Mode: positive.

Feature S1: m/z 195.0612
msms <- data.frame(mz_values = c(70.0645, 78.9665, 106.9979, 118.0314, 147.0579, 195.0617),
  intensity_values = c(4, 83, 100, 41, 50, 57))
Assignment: Best ion formula, uncertain: C6H15N2OS2+. The call may need more than this one scan. (p = 0.67). RT 4.8 min.
Fragment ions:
- 70.0645 C4H8N+
- 78.9665 CH3S2+
- 106.9979 C3H7S2+ (loss of C3H8N2O)
- 118.0314 C4H8NOS+ (loss of C2H7NS)
- 147.0579 C5H11N2OS+ (loss of CH4S)
- 195.0617 C6H15N2OS2+ (precursor)

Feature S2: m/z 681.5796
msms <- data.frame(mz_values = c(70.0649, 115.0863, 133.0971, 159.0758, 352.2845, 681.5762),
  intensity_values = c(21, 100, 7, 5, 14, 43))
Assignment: Tentatively CCCCCCCCCCCCCC(CC(=O)NC(CCCN)C(=O)O)OC(=O)CC(O)CCCCCCCC1CC1CCCCCC or a related isomer (C40H76N2O6, [M+H]+). Likely class: Carboxylic acids and derivatives. (p = 0.51). RT 15.3 min.
Ranked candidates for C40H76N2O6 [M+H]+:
- 30% CCCCCCCCCCCCCC(CC(=O)NC(CCCN)C(=O)O)OC(=O)C(O)CCCCCCCCC1CC1CCCCCC
- 24% CCCCCCCCCCCCCC(CC(=O)NC(CCCN)C(=O)O)OC(=O)CC(O)CCCCCCCC1CC1CCCCCC
- 46% not listed
Fragment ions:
- 70.0649 C4H8N+
- 115.0863 C5H11N2O+
- 133.0971 C5H13N2O2+
- 159.0758 C6H11N2O3+
- 352.2845 C21H38NO3+
- 681.5762 C40H77N2O6+ (precursor)

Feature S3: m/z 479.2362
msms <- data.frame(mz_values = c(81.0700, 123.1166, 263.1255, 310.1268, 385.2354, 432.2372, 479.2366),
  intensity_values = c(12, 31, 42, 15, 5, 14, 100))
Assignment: Ion C22H36N2NaO8+, likely [M+Na]+ of C22H36N2O8; structure open. Likely class: Prenol lipids. (p = 0.90). RT 13.5 min.
Fragment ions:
- 81.0700 C6H9+
- 123.1166 C9H15+
- 385.2354 C19H33N2O6+ (loss of C3H3NaO2)
- 479.2366 C22H36N2NaO8+ (precursor)

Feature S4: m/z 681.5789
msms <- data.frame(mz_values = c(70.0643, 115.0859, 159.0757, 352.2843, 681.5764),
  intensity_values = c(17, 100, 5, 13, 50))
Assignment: Tentatively CCCCCCCCCCCCCC(CC(=O)NC(CCCN)C(=O)O)OC(=O)CC(O)CCCCCCCC1CC1CCCCCC or a related isomer (C40H76N2O6, [M+H]+). Likely class: Carboxylic acids and derivatives. (p = 0.51). RT 17.7 min.
Ranked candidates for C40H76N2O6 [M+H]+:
- 30% CCCCCCCCCCCCCC(CC(=O)NC(CCCN)C(=O)O)OC(=O)C(O)CCCCCCCCC1CC1CCCCCC
- 24% CCCCCCCCCCCCCC(CC(=O)NC(CCCN)C(=O)O)OC(=O)CC(O)CCCCCCCC1CC1CCCCCC
- 46% not listed
Fragment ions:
- 70.0643 C4H8N+
- 115.0859 C5H11N2O+
- 159.0757 C6H11N2O3+
- 352.2843 C21H38NO3+
- 681.5764 C40H77N2O6+ (precursor)

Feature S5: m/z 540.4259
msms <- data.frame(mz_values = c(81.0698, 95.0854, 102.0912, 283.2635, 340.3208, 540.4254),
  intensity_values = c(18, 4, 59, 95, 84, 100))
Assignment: Ion C31H58NO6+, likely [M+H]+ of C31H57NO6; structure open. This scan alone may not settle the call. (p = 0.89). RT 14.0 min.
Ranked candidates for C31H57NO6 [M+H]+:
- 20% CCCCCCCCCCCCCCCC(=O)OCCN1C(C)(C)CC(OC(=O)CCC(=O)O)CC1(C)C (in silico)
- 80% not listed
Fragment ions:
- 81.0698 C6H9+
- 95.0854 C7H11+
- 102.0912 C5H12NO+
- 283.2635 C18H35O2+
- 340.3208 C21H42NO2+
- 540.4254 C31H58NO6+ (precursor)

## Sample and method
Source: Burkholderia cenocepacia
Instrument: impact II
Extract: ethyl acetate
Time: 24 h
Medium: LB
Treatment: untreated control
Strain: K562
Title: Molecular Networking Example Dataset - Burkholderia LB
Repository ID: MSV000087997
